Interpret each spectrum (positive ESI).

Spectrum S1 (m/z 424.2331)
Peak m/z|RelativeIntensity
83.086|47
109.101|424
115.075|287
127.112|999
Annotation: Ion formula probably C22H34NO7+. RT 579 s.
Peaks:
83.086 C6H11+
109.101 C8H13+
115.075 C6H11O2+
127.112 C8H15O+

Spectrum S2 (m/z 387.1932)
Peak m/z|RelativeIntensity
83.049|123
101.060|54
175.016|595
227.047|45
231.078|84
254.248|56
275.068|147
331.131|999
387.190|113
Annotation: Ion C21H27N2O5+, likely [M+H]+ of C21H26N2O5; structure open. RT 580 s.

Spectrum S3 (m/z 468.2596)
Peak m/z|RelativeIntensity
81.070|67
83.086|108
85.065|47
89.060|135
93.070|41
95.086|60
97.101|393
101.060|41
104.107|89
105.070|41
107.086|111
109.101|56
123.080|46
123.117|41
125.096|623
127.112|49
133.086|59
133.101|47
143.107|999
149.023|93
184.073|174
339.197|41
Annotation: Ion formula probably C24H38NO8+. RT 583 s.
Peaks:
81.070 C6H9+
83.086 C6H11+
85.065 C5H9O+
89.060 C4H9O2+
93.070 C7H9+
95.086 C7H11+
97.101 C7H13+
101.060 C5H9O2+
105.070 C8H9+
107.086 C8H11+
109.101 C8H13+
123.080 C8H11O+
123.117 C9H15+
125.096 C8H13O+
127.112 C8H15O+
133.086 C6H13O3+
133.101 C10H13+
143.107 C8H15O2+
149.023 C8H5O3+
184.073 C9H12O4+•
339.197 C22H27O3+

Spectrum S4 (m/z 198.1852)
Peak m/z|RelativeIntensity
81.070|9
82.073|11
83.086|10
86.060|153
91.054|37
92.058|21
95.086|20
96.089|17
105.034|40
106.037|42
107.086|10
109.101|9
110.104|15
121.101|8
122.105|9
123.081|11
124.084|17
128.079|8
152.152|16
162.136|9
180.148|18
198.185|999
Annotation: Ion formula probably C12H24NO+. RT 586 s.
Peaks:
81.070 C6H9+
83.086 C6H11+
86.060 C4H8NO+
91.054 C7H7+
95.086 C7H11+
107.086 C8H11+ (C4H13NO lost)
109.101 C8H13+ (C4H11NO lost)
121.101 C9H13+ (C3H11NO lost)
198.185 precursor

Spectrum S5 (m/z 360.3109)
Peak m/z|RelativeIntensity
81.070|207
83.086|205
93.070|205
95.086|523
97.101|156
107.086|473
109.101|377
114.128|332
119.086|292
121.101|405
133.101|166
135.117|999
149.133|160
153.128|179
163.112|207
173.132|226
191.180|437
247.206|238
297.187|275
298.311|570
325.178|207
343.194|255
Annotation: Ion formula probably C20H42NO4+. A better scan would help confirm this. RT 586 s.
Peaks:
81.070 C6H9+
83.086 C6H11+
93.070 C7H9+
95.086 C7H11+
97.101 C7H13+
107.086 C8H11+
109.101 C8H13+
119.086 C9H11+
121.101 C9H13+
133.101 C10H13+
135.117 C10H15+
149.133 C11H17+
153.128 C10H17O+
163.112 C11H15O+
173.132 C13H17+
191.180 C14H23+
247.206 C17H27O+
298.311 C19H40NO+ (CH2O3 lost)

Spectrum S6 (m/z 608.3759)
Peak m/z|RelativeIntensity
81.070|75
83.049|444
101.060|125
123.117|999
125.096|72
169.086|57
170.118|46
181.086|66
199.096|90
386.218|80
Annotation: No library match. Formula: undetermined. Fragments with one fitting formula: 169.086 C9H13O3+, 125.096 C8H13O+, 123.117 C9H15+, 101.060 C5H9O2+, 83.049 C5H7O+, 81.070 C6H9+. RT 587 s.

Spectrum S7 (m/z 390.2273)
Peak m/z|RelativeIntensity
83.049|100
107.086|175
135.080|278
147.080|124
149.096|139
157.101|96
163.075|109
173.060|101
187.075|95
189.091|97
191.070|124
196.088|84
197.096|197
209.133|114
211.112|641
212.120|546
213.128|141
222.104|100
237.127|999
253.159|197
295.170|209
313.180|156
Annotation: Ion C22H32NO5+, likely [M+NH4]+ of C22H28O5; structure open. RT 587 s.
Peaks:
83.049 C5H7O+
107.086 C8H11+
135.080 C9H11O+
147.080 C10H11O+
149.096 C10H13O+
157.101 C12H13+
163.075 C10H11O2+
173.060 C11H9O2+
187.075 C12H11O2+
189.091 C12H13O2+
191.070 C11H11O3+
197.096 C14H13O+
209.133 C16H17+
211.112 C15H15O+
212.120 C15H16O+•
213.128 C15H17O+
253.159 C18H21O+
295.170 C20H23O2+ (C2H9NO3 lost)
313.180 C20H25O3+ (C2H7NO2 lost)

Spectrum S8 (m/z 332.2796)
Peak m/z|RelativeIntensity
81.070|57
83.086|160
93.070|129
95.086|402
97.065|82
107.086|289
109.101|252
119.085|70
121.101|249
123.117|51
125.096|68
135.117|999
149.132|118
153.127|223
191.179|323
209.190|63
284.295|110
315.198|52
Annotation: Ion C18H38NO4+, likely [M+NH4]+ of C18H34O4; structure open. RT 588 s.
Chance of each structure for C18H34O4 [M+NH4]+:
CC(C)CC(C)(C#CC(C)(CC(C)C)OCCO)OCCO: 0.29
other: 0.71
Peaks:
81.070 C6H9+
83.086 C6H11+
93.070 C7H9+
95.086 C7H11+
97.065 C6H9O+
107.086 C8H11+
109.101 C8H13+
119.085 C9H11+
121.101 C9H13+
123.117 C9H15+
125.096 C8H13O+
135.117 C10H15+
149.132 C11H17+
153.127 C10H17O+

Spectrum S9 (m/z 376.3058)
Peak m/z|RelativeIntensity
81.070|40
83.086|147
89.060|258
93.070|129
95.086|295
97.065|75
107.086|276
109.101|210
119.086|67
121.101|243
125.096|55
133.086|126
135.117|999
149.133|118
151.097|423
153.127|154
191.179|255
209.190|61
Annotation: Ion C20H42NO5+, likely [M+NH4]+ of C20H38O5; structure open. RT 588 s.
Peaks:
81.070 C6H9+
83.086 C6H11+
93.070 C7H9+
95.086 C7H11+
97.065 C6H9O+
107.086 C8H11+
109.101 C8H13+
119.086 C9H11+
121.101 C9H13+
125.096 C8H13O+
135.117 C10H15+
149.133 C11H17+
151.097 C6H15O4+
153.127 C10H17O+
191.179 C14H23+

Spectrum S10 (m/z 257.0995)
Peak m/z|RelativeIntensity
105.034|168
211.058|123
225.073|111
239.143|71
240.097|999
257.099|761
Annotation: Ion C16H17OS+, likely [M+H]+ of C16H16OS; structure open. RT 589 s.
Chance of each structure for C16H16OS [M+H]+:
3-ethyl-8-methyl-6H-benzo[c]thiochromene 5-oxide, CCc1ccc2c(c1)S(=O)Cc1cc(C)ccc1-2: 0.04
2,9,9-trimethylthioxanthene 10-oxide, Cc1ccc2c(c1)C(C)(C)c1ccccc1S2=O: 0.03
CCc1ccc2c(c1)S(=O)c1cc(CC)ccc1-2 (in silico): 0.03
other: 0.90
Peaks:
105.034 C7H5O+
211.058 C14H11S+ (C2H6O lost)
225.073 C15H13S+ (CH4O lost)
240.097 C16H16S+•
257.099 precursor

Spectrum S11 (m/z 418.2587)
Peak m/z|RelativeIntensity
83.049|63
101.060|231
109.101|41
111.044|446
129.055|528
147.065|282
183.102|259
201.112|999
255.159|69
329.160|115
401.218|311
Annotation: Ion formula probably C24H36NO5+. RT 589 s.
Peaks:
83.049 C5H7O+
101.060 C5H9O2+
109.101 C8H13+
111.044 C6H7O2+
129.055 C6H9O3+
147.065 C6H11O4+
183.102 C10H15O3+
201.112 C10H17O4+
255.159 C14H23O4+

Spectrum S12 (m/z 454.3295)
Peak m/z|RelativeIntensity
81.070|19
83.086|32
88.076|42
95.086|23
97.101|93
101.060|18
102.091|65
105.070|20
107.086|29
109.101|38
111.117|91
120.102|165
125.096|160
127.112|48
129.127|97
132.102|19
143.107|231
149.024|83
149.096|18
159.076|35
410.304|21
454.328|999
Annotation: Ion C22H49NO6P+, likely [M+H]+ of C22H48NO6P; structure open. A better scan would help confirm this. RT 590 s.
Peaks:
81.070 C6H9+
83.086 C6H11+
88.076 C4H10NO+
95.086 C7H11+
97.101 C7H13+
101.060 C5H9O2+
102.091 C5H12NO+
105.070 C8H9+
107.086 C8H11+
109.101 C8H13+
111.117 C8H15+
120.102 C5H14NO2+
125.096 C8H13O+
127.112 C8H15O+
129.127 C8H17O+
132.102 C6H14NO2+
143.107 C8H15O2+
149.096 C10H13O+
410.304 C20H45NO5P+ (C2H4O lost)
454.328 precursor

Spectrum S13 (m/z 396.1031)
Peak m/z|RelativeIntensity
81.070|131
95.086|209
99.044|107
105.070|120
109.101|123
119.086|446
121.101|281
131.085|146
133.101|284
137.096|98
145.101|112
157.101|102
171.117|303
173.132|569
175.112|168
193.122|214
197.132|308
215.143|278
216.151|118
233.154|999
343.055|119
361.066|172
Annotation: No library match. Formula candidates: C19H23ClNO4S+ (score 0.18, explains 100%). Precursor loses H2O + NH3 to 361.066. Fragments with one fitting formula: 173.132 C13H17+, 171.117 C13H15+, 157.101 C12H13+, 145.101 C11H13+, 137.096 C9H13O+, 133.101 C10H13+, 131.085 C10H11+, 121.101 C9H13+, 119.086 C9H11+, 109.101 C8H13+, 105.070 C8H9+, 99.044 C5H7O2+, 95.086 C7H11+, 81.070 C6H9+. RT 590 s.

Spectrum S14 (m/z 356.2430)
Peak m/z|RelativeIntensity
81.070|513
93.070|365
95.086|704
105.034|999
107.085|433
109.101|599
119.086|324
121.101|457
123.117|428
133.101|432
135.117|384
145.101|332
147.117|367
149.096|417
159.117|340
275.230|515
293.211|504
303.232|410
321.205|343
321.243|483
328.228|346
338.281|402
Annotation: Ion formula probably C19H34NO5+. RT 591 s.
Peaks:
81.070 C6H9+
93.070 C7H9+
95.086 C7H11+
105.034 C7H5O+
107.085 C8H11+
109.101 C8H13+
119.086 C9H11+
121.101 C9H13+
123.117 C9H15+
133.101 C10H13+
135.117 C10H15+
145.101 C11H13+
147.117 C11H15+
149.096 C10H13O+
159.117 C12H15+
293.211 C18H29O3+ (CH5NO2 lost)

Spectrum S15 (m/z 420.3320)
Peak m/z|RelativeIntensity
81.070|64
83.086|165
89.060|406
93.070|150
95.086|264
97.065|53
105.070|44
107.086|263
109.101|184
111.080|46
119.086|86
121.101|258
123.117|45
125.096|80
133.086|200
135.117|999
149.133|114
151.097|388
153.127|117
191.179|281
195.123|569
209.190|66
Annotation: Ion C22H46NO6+, likely [M+NH4]+ of C22H42O6; structure open. RT 591 s.
Peaks:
81.070 C6H9+
83.086 C6H11+
93.070 C7H9+
95.086 C7H11+
97.065 C6H9O+
105.070 C8H9+
107.086 C8H11+
109.101 C8H13+
111.080 C7H11O+
119.086 C9H11+
121.101 C9H13+
123.117 C9H15+
125.096 C8H13O+
135.117 C10H15+
149.133 C11H17+
151.097 C6H15O4+
153.127 C10H17O+
191.179 C14H23+
195.123 C8H19O5+
209.190 C14H25O+

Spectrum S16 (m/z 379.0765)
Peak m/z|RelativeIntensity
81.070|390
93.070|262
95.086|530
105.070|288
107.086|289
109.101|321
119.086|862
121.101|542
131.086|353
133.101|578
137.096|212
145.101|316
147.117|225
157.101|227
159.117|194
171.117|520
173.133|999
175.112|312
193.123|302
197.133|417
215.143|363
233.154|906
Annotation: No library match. Formula: undetermined. Fragments with one fitting formula: 173.133 C13H17+, 171.117 C13H15+, 159.117 C12H15+, 157.101 C12H13+, 147.117 C11H15+, 145.101 C11H13+, 137.096 C9H13O+, 133.101 C10H13+, 131.086 C10H11+, 121.101 C9H13+, 119.086 C9H11+, 109.101 C8H13+, 107.086 C8H11+, 105.070 C8H9+, 95.086 C7H11+, 93.070 C7H9+, 81.070 C6H9+. RT 592 s.

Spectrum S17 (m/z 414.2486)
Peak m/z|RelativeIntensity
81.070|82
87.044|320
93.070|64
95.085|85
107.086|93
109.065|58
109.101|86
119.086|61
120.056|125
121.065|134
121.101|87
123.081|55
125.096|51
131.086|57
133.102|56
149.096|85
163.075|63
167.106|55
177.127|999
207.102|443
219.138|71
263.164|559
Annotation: Ion C21H36NO7+, likely [M+NH4]+ of C21H32O7; structure open. Likely class: Benzene and substituted derivatives. RT 592 s.
Peaks:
81.070 C6H9+
87.044 C4H7O2+
93.070 C7H9+
95.085 C7H11+
107.086 C8H11+
109.065 C7H9O+
109.101 C8H13+
119.086 C9H11+
121.065 C8H9O+
121.101 C9H13+
123.081 C8H11O+
125.096 C8H13O+
131.086 C10H11+
133.102 C10H13+
149.096 C10H13O+
163.075 C10H11O2+
167.106 C10H15O2+
177.127 C12H17O+
207.102 C12H15O3+
219.138 C14H19O2+
263.164 C16H23O3+

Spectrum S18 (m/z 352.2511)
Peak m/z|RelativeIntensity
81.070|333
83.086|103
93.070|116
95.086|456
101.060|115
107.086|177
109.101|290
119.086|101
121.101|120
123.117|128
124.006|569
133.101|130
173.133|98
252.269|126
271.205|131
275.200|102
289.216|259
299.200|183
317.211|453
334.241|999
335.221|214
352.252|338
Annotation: Ion C17H38NO4S+, likely [M+H]+ of C17H37NO4S; structure open. A better scan would help confirm this. RT 593 s.
Peaks:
81.070 C6H9+
83.086 C6H11+
93.070 C7H9+
95.086 C7H11+
101.060 C5H9O2+
107.086 C8H11+
109.101 C8H13+
119.086 C9H11+
121.101 C9H13+
123.117 C9H15+
124.006 C2H6NO3S+
133.101 C10H13+
173.133 C13H17+
252.269 C17H34N+ (H4O4S lost)
334.241 C17H36NO3S+ (H2O lost)
352.252 precursor

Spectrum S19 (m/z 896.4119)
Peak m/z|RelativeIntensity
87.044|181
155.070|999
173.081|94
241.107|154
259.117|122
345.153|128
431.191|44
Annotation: Likely CC(O)CC(=O)OC(C)CC(=O)OC(C)CC(=O)OC(C)CC(=O)OC(C)CC(=O)OC(C)CC(=O)OC(C)CC(=O)OC(C)CC(=O)OC(C)CC(=O)OC(C)CC(=O)O (C40H62O21, [M+NH4]+). RT 594 s.
Chance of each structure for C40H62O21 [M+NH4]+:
CC(O)CC(=O)OC(C)CC(=O)OC(C)CC(=O)OC(C)CC(=O)OC(C)CC(=O)OC(C)CC(=O)OC(C)CC(=O)OC(C)CC(=O)OC(C)CC(=O)OC(C)CC(=O)O: 0.70
other: 0.30
Peaks:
87.044 C4H7O2+
155.070 C8H11O3+
173.081 C8H13O4+
241.107 C12H17O5+
259.117 C12H19O6+
431.191 C20H31O10+

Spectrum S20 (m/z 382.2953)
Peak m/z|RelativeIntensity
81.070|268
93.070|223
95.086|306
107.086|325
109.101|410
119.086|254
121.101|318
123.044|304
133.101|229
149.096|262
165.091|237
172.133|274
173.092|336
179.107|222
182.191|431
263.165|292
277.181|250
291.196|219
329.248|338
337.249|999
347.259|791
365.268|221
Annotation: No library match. Formula: undetermined. Precursor loses NH3 to 365.268, H2O + NH3 to 347.259. Fragments with one fitting formula: 173.092 C7H13N2O3+, 172.133 C9H18NO2+, 165.091 C10H13O2+, 149.096 C10H13O+, 133.101 C10H13+, 123.044 C7H7O2+, 121.101 C9H13+, 119.086 C9H11+, 109.101 C8H13+, 107.086 C8H11+, 95.086 C7H11+, 93.070 C7H9+, 81.070 C6H9+. RT 594 s.

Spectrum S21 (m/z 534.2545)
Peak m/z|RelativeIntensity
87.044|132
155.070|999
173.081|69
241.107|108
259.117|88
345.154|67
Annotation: Tentatively CC1CC(=O)OC(C)CC(=O)OC(C)CC(=O)OC(C)CC(=O)OC(C)CC(=O)OC(C)CC(=O)O1 (C24H36O12, [M+NH4]+). RT 594 s.
Chance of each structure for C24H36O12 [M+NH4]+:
CC1CC(=O)OC(C)CC(=O)OC(C)CC(=O)OC(C)CC(=O)OC(C)CC(=O)OC(C)CC(=O)O1: 0.58
CCC1OC(=O)C(CC)OC(=O)C(CC)OC(=O)C(CC)OC(=O)C(CC)OC(=O)C(CC)OC1=O: 0.09
other: 0.33
Peaks:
87.044 C4H7O2+
155.070 C8H11O3+
173.081 C8H13O4+
241.107 C12H17O5+
259.117 C12H19O6+
345.154 C16H25O8+

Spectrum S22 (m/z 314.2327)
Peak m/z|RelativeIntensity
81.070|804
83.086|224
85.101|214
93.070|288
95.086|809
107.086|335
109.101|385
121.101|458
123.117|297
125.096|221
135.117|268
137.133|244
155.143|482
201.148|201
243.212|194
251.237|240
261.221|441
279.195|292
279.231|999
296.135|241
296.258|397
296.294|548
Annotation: Ion C17H32NO4+, likely [M+NH4]+ of C17H28O4; structure open. RT 595 s.
Peaks:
81.070 C6H9+
83.086 C6H11+
85.101 C6H13+
93.070 C7H9+
95.086 C7H11+
107.086 C8H11+
109.101 C8H13+
121.101 C9H13+
123.117 C9H15+
125.096 C8H13O+
135.117 C10H15+
137.133 C10H17+
155.143 C10H19O+
201.148 C11H21O3+
279.195 C17H27O3+ (H2O + NH3 lost)

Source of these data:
Source given for the study: environmental samples
Instrument: Q Exactive
Preparation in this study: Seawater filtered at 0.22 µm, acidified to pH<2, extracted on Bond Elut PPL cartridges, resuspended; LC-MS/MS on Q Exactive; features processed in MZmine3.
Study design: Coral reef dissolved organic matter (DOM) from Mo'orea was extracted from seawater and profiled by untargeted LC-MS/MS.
Material: seawater DOM (PPL extract)
Setting: coral reef, Mo'orea
Method: Q Exactive LC-MS/MS, PPL extract
Data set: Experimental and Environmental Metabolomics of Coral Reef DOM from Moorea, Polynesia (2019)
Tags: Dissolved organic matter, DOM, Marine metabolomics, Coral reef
